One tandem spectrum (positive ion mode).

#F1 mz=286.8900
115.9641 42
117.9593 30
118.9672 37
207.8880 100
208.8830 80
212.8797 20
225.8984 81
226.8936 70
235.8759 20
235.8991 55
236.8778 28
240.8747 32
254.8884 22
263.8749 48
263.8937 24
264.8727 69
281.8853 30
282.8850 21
Likely inorganic or metal-containing ion. Estimated probability 0.80. Retention time: 11.8 min.

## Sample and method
Source: Mus musculus
Mass spectrometer: Q Exactive
Preparation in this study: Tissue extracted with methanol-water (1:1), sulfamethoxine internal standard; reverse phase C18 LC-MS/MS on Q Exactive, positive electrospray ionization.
This injection: method: C18 reverse phase, positive ESI, Q Exactive; sex: female; extract: methanol-water (1:1)
Dataset: ABX 3D Mouse Plates 17-21
